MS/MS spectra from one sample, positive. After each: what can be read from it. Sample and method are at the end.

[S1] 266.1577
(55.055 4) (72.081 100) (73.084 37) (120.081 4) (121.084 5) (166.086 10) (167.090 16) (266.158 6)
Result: [M+H]+ of C14H20N2O3; a weak lead is Valylphenylalanine, CC(C)C(N)C(=O)NC(Cc1ccccc1)C(=O)O or something close to it. What was isolated is the M+1 isotope of that ion. Estimated probability 0.63. RT = 8.9 min

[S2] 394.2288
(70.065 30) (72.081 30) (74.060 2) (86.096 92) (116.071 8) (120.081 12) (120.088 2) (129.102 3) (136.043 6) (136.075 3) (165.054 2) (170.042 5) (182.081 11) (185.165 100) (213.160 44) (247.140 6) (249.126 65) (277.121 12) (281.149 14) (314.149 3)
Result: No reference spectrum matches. No confident formula. Small ions: 120.081 C8H10N+, 116.071 C5H10NO2+, 86.096 C5H12N+, 72.081 C4H10N+, 70.065 C4H8N+. Possible markers: 86.096 (leucine or isoleucine immonium), 70.065 (proline immonium). RT = 8.9 min

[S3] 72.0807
(53.039 3) (55.055 100)(C4H7+) (56.050 5)(C3H6N+) (57.058 30) (72.081 80)(C4H10N+ (precursor))
Result: Composition C4H10N+; not identified further. Estimated probability 1.00. RT = 8.9 min

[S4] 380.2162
(70.065 7)(C4H8N+) (72.081 28)(C4H10N+) (86.096 30)(C5H12N+) (116.070 6)(C5H10NO2+) (120.081 28)(C8H10N+) (136.076 75)(C8H10NO+) (171.150 2) (190.122 2) (217.154 9)(C10H21N2O3+) (233.164 24)(C14H21N2O+) (235.144 100)(C13H19N2O2+) (249.123 8)(C13H17N2O3+) (261.159 7)(C15H21N2O2+) (263.139 30)(C14H19N2O3+) (264.270 2) (267.133 6)(C13H19N2O4+) (362.206 3)
Result: [M+H]+ of C19H29N3O5; a weak lead is Tyr-Val-Val, CC(C)C(NC(=O)C(NC(=O)C(N)Cc1ccc(O)cc1)C(C)C)C(=O)O or something close to it. Estimated probability 0.52. RT = 8.9 min.
Chance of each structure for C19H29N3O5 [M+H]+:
  Tyr-Val-Val, CC(C)C(NC(=O)C(NC(=O)C(N)Cc1ccc(O)cc1)C(C)C)C(=O)O (35%)
  none of these (65%)

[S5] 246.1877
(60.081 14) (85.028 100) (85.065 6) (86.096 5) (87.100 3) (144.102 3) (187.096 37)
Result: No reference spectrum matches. No confident formula. Small ions: 86.096 C5H12N+, 85.065 C5H9O+, 60.081 C3H10N+. RT = 9.0 min

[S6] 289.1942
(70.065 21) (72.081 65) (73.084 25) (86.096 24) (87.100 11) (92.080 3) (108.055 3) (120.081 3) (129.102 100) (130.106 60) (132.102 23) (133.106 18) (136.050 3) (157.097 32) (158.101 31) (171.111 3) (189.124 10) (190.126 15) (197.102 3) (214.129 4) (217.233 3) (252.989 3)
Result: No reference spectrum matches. No confident formula. Small ions: 157.097 C7H13N2O2+, 132.102 C6H14NO2+, 129.102 C6H13N2O+, 86.096 C5H12N+, 72.081 C4H10N+, 70.065 C4H8N+. Possible markers: 86.096 (leucine or isoleucine immonium), 70.065 (proline immonium). RT = 9.0 min

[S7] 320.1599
(70.065 20)(C4H8N+) (72.081 8)(C4H10N+) (86.096 18)(C5H12N+) (116.070 28)(C5H10NO2+) (120.081 14)(C8H10N+) (127.086 3) (131.048 3) (146.117 20)(C7H16NO2+) (147.076 7)(C5H11N2O3+) (160.112 81)(C11H14N+) (173.092 94)(C7H13N2O3+) (175.071 4)(C6H11N2O4+) (177.102 8)(C10H13N2O+) (185.016 2) (188.107 14)(C12H14NO+) (217.133 84)(C13H17N2O+) (217.154 5) (221.092 3) (221.139 4) (233.148 3) (245.128 20)(C14H17N2O2+) (320.160 100)(C16H22N3O4+ (precursor))
Result: Likely formula C16H21N3O4 ([M+H]+, ion C16H22N3O4+). Estimated probability 0.83. RT = 9.0 min.
Chance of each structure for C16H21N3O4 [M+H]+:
  Phe-Pro-Gly, NC(Cc1ccccc1)C(=O)N1CCCC1C(=O)NCC(=O)O (21%)
  Phe-Gly-Pro, NC(Cc1ccccc1)C(=O)NCC(=O)N1CCCC1C(=O)O (13%)
  Pro-Phe-Gly, O=C(O)CNC(=O)C(Cc1ccccc1)NC(=O)C1CCCN1 (10%)
  O=C(O)CNC(=O)C1CCCN1C(=O)CNCc1ccccc1 (7%)
  none of these (49%)

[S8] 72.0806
(53.039 2) (55.055 78)(C4H7+) (56.050 3)(C3H6N+) (57.058 28) (72.081 100)(C4H10N+ (precursor))
Result: Likely formula C4H9N ([M+H]+, ion C4H10N+). Estimated probability 0.92. RT = 9.1 min.
Chance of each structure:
  Pyrrolidine, C1CCNC1 as [M+H]+ (19%)
  1-amino-2-methylpropan-2-ol, CC(C)(O)CN as [M+H-H2O]+ (5%)
  none of these (76%)

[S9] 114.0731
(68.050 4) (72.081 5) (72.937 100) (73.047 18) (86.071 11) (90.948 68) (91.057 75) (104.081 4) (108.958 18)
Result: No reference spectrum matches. No confident formula. RT = 9.1 min

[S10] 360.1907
(70.065 90)(C4H8N+) (72.081 26)(C4H10N+) (84.081 4)(C5H10N+) (86.096 40)(C5H12N+) (98.060 4) (102.055 5)(C4H8NO2+) (116.071 13)(C5H10NO2+) (120.080 37)(C8H10N+) (129.102 11)(C6H13N2O+) (130.106 4) (173.128 6)(C8H17N2O2+) (183.112 4)(C9H15N2O2+) (197.129 5)(C10H17N2O2+) (201.122 15)(C9H17N2O3+) (213.123 100)(C10H17N2O3+) (215.138 30)(C10H19N2O3+) (217.133 76)(C13H17N2O+) (228.042 4) (229.118 26)(C10H17N2O4+) (243.133 33)(C11H19N2O4+) (245.128 56)(C14H17N2O2+) (360.188 11)(C19H26N3O4+ (precursor))
Result: Likely Phe-Pro-Pro, NC(Cc1ccccc1)C(=O)N1CCCC1C(=O)N1CCCC1C(=O)O or a close isomer (C19H25N3O4, [M+H]+). Estimated probability 0.74. RT = 9.1 min.
Chance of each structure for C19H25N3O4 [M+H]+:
  Phe-Pro-Pro, NC(Cc1ccccc1)C(=O)N1CCCC1C(=O)N1CCCC1C(=O)O (74%)
  none of these (26%)

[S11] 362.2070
(70.065 17)(C4H8N+) (72.081 22)(C4H10N+) (86.096 14)(C5H12N+) (92.078 5) (92.084 3) (116.071 100)(C5H10NO2+) (120.081 52)(C8H10N+) (129.102 5)(C6H13N2O+) (135.117 2) (217.100 7)(C17H13+) (217.134 3) (218.137 2) (219.149 72)(C13H19N2O+) (245.094 3) (247.144 18)(C14H19N2O2+)
Result: [M+H]+ of C19H27N3O4; a weak lead is Phe-Val-Pro, CC(C)C(NC(=O)C(N)Cc1ccccc1)C(=O)N1CCCC1C(=O)O or something close to it. Estimated probability 0.51. RT = 9.1 min.
Chance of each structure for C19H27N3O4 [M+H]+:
  Phe-Val-Pro, CC(C)C(NC(=O)C(N)Cc1ccccc1)C(=O)N1CCCC1C(=O)O (9%)
  Val-Phe-Pro, CC(C)C(N)C(=O)NC(Cc1ccccc1)C(=O)N1CCCC1C(=O)O (7%)
  none of these (84%)

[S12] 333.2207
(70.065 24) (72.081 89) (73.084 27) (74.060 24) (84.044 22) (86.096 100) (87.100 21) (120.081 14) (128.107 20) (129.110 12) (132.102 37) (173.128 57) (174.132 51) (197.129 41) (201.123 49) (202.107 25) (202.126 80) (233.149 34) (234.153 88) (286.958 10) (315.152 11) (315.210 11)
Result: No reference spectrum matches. No confident formula. Losses from the precursor: H2O to 315.210. Small ions: 173.128 C8H17N2O2+, 132.102 C6H14NO2+, 128.107 C7H14NO+, 120.081 C8H10N+, 86.096 C5H12N+, 84.044 C4H6NO+, 74.060 C3H8NO+, 72.081 C4H10N+, 70.065 C4H8N+. Possible markers: 86.096 (leucine or isoleucine immonium), 84.044 (glutamate or glutamine fragment), 70.065 (proline immonium). RT = 9.1 min

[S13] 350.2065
(70.065 43)(C4H8N+) (72.081 28)(C4H10N+) (86.096 92)(C5H12N+) (102.055 6)(C4H8NO2+) (110.071 23)(C5H8N3+) (116.071 11)(C5H10NO2+) (120.081 100)(C8H10N+) (143.118 14)(C7H15N2O+) (166.086 18)(C9H12NO2+) (199.108 6)(C9H15N2O3+) (203.139 6)(C9H19N2O3+) (207.112 11)(C11H15N2O2+) (209.092 5)(C10H13N2O3+) (220.060 5)(C11H10NO4+) (233.164 94)(C14H21N2O+) (235.119 9) (237.086 15)(C11H13N2O4+) (237.122 10)(C12H17N2O3+) (261.159 16)(C15H21N2O2+) (290.161 11)(C16H22N2O3+•) (308.173 10)(C16H24N2O4+•) (346.151 4)
Result: [M+H]+ of C18H27N3O4; a weak lead is Phe-Ile-Ala, CCC(C)C(NC(=O)C(N)Cc1ccccc1)C(=O)NC(C)C(=O)O or something close to it. Estimated probability 0.51. RT = 9.1 min.
Chance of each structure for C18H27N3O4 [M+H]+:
  Phe-Ile-Ala, CCC(C)C(NC(=O)C(N)Cc1ccccc1)C(=O)NC(C)C(=O)O (6%)
  Leu-Phe-Ala, CC(C)CC(N)C(=O)NC(Cc1ccccc1)C(=O)NC(C)C(=O)O (6%)
  Ile-Phe-Ala, CCC(C)C(N)C(=O)NC(Cc1ccccc1)C(=O)NC(C)C(=O)O (4%)
  Phe-Ala-Ile, CCC(C)C(NC(=O)C(C)NC(=O)C(N)Cc1ccccc1)C(=O)O (3%)
  none of these (81%)

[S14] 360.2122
(55.054 3) (70.065 19)(C4H8N+) (72.081 84)(C4H10N+) (84.044 2) (86.096 8)(C5H12N+) (102.055 11)(C4H8NO2+) (116.070 3) (120.081 9)(C8H10N+) (132.102 8)(C6H14NO2+) (183.113 5)(C9H15N2O2+) (197.128 10)(C10H17N2O2+) (201.123 100)(C9H17N2O3+) (213.123 21)(C10H17N2O3+) (217.133 14)(C13H17N2O+) (229.118 81)(C10H17N2O4+) (243.134 46)(C11H19N2O4+) (245.128 11)(C14H17N2O2+) (261.144 10)(C11H21N2O5+) (360.214 3)(C16H30N3O6+ (precursor))
Result: Likely formula C16H29N3O6 ([M+H]+, ion C16H30N3O6+). Estimated probability 0.93. RT = 9.1 min.
Chance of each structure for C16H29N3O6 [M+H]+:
  Val-Glu-Ile, CCC(C)C(NC(=O)C(CCC(=O)O)NC(=O)C(N)C(C)C)C(=O)O (7%)
  Glu-Val-Ile, CCC(C)C(NC(=O)C(NC(=O)C(N)CCC(=O)O)C(C)C)C(=O)O (3%)
  none of these (90%)

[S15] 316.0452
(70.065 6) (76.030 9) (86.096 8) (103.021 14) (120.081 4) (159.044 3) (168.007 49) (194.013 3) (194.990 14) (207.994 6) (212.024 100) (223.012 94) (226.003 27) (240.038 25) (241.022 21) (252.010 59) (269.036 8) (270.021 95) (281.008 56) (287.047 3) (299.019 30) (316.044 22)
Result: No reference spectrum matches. No confident formula. Losses from the precursor: NH3 to 299.019, H2O + NH3 to 281.008. Small ions: 86.096 C5H12N+, 70.065 C4H8N+. RT = 9.2 min

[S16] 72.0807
(53.039 3) (55.055 72)(C4H7+) (56.050 2) (57.058 26) (72.081 100)(C4H10N+ (precursor))
Result: Composition C4H10N+; not identified further. May be an in-source fragment. Estimated probability 1.00. RT = 9.2 min

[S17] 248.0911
(84.044 26)(C4H6NO+) (91.054 17)(C7H7+) (102.055 21)(C4H8NO2+) (130.050 100)(C5H8NO3+) (136.076 5)(C8H10NO+) (137.079 6) (220.097 2)
Result: [M+H-H2O]+ of C13H15NO5; a weak lead is N-Phenylacetylglutamic acid, O=C(O)CCC(NC(=O)Cc1ccccc1)C(=O)O or something close to it. Likely class: Carboxylic acids and derivatives. Estimated probability 0.62. RT = 9.2 min.
Chance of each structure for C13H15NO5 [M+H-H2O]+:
  N-Phenylacetylglutamic acid, O=C(O)CCC(NC(=O)Cc1ccccc1)C(=O)O (44%)
  none of these (56%)

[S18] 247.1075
(83.060 8)(C4H7N2+) (84.044 47)(C4H6NO+) (86.096 19) (87.100 9) (88.103 2) (91.054 19)(C7H7+ benzyl/tropylium) (101.071 7)(C4H9N2O+) (129.066 15)(C5H9N2O2+) (130.050 5)(C5H8NO3+) (136.076 100)(C8H10NO+) (146.117 2)
Result: [M+H-H2O]+ of C13H16N2O4, probably Phenylacetylglutamine, NC(=O)CCC(NC(=O)Cc1ccccc1)C(=O)O. Estimated probability 0.87. RT = 9.2 min.
Chance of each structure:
  Phenylacetylglutamine, NC(=O)CCC(NC(=O)Cc1ccccc1)C(=O)O as [M+H-H2O]+ (87%)
  Antineoplaston A10, O=C1CCC(NC(=O)Cc2ccccc2)C(=O)N1 as [M+H]+ (7%)
  none of these (6%)

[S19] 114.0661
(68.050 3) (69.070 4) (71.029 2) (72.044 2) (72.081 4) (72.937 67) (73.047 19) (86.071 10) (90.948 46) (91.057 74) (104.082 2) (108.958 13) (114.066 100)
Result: Ion formula probably C4H8N3O+. May be an in-source fragment. Much of the strong signal is not assigned to this ion. RT = 9.3 min

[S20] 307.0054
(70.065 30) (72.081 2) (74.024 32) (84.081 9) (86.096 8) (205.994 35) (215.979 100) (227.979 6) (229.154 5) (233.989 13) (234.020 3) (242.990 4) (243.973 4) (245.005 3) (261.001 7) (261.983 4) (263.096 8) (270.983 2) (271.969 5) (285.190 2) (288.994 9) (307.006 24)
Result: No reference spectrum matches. Candidate ion formulas, none certain: C9H11N2O6S2+ (score 0.13, explains 72%). Small ions: 86.096 C5H12N+, 84.081 C5H10N+, 74.024 C2H4NO2+, 70.065 C4H8N+. Possible markers: 70.065 (proline immonium). RT = 9.3 min

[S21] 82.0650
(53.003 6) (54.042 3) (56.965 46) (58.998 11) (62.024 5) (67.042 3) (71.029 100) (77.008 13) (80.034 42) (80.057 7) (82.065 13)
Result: Composition C5H8N+; not identified further. This ion alone may not settle the call. Much of the strong signal is not assigned to this ion. RT = 9.3 min

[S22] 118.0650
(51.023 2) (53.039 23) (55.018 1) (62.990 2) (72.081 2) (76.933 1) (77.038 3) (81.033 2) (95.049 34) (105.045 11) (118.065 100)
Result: Composition C8H8N+; not identified further. RT = 9.3 min

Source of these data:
Organism: Homo sapiens
Preparation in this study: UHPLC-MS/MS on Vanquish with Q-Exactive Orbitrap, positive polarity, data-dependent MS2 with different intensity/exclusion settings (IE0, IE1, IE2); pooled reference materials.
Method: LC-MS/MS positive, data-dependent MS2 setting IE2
Material: vaginal fluid
Data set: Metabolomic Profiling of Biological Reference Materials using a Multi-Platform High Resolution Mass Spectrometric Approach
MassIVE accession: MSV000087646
